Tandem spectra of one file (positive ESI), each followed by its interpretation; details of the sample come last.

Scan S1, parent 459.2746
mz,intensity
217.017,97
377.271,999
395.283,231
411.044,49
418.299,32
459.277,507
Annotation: Ranked ion formulas (unconfirmed): C24H43O6S+ (score 0.28, explains 66%). Retention time: 4.4 min.

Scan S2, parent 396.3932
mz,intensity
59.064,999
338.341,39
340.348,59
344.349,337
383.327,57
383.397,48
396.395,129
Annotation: Ion formula probably C24H50N3O+. This ion alone may not settle the call. Much of the strong signal is not assigned to this ion. Retention time: 4.5 min.

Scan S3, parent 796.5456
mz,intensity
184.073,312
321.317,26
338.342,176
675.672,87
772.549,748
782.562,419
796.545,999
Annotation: Ion formula probably C44H79NO9P+. Retention time: 4.5 min.

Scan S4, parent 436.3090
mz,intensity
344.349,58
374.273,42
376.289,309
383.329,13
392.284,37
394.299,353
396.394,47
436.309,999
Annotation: Losses from the precursor: C2H2O to 394.299, C2H4O2 to 376.289. Ranked ion formulas (unconfirmed): C22H46NO5S+ (score 0.15, explains 66%). Retention time: 4.5 min.

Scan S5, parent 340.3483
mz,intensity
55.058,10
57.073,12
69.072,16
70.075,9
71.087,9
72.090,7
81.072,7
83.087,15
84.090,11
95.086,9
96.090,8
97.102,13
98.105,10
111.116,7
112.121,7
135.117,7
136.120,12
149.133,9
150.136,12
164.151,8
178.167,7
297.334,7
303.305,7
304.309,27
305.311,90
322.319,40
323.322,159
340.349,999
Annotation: Losses from the precursor: NH3 to 323.322. By mass alone: 97.102 C7H13+, 95.086 C7H11+. Retention time: 4.5 min.

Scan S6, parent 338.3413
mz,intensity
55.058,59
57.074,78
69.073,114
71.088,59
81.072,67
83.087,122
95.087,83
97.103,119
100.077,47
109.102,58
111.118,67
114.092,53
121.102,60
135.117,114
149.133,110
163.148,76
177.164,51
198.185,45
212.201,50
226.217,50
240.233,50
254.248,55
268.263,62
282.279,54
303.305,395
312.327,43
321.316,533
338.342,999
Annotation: A weak lead: FA 22:1 amide, C22H43NO, [M+H]+. Retention time: 4.4 min.
Peaks: m/z 338.342 C22H44NO+ precursor | m/z 321.316 C22H41O+ (NH3 lost) | m/z 312.327 C20H42NO+ (C2H2 lost) | m/z 303.305 C22H39+ (H2O + NH3 lost) | m/z 282.279 C18H36NO+ (C4H8 lost) | m/z 268.263 C17H34NO+ (C5H10 lost) | m/z 254.248 C16H32NO+ (C6H12 lost) | m/z 240.233 C15H30NO+ (C7H14 lost) | m/z 226.217 C14H28NO+ (C8H16 lost) | m/z 212.201 C13H26NO+ (C9H18 lost) | m/z 198.185 C12H24NO+ (C10H20 lost) | m/z 177.164 C13H21+ (C9H23NO lost) | m/z 163.148 C12H19+ (C10H25NO lost) | m/z 149.133 C11H17+ (C11H27NO lost) | m/z 135.117 C10H15+ | m/z 121.102 C9H13+ | m/z 114.092 C6H12NO+ | m/z 111.118 C8H15+ | m/z 109.102 C8H13+

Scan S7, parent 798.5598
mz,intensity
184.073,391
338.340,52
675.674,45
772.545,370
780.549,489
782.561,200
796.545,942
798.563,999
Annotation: Ion formula probably C44H81NO9P+. This scan alone may not settle the call. Retention time: 4.5 min.

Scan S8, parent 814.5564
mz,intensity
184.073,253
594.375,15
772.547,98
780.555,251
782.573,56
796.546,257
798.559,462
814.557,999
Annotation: Ion formula probably C44H81NO10P+. Retention time: 4.5 min.

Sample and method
Species: Rattus norvegicus
Preparation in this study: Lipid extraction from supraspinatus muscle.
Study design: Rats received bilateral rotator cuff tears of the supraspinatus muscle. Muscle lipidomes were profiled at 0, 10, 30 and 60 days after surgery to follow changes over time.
Material: supraspinatus muscle
Time: 10 days after surgery
Setting: left shoulder
Health: rotator cuff tear
Title: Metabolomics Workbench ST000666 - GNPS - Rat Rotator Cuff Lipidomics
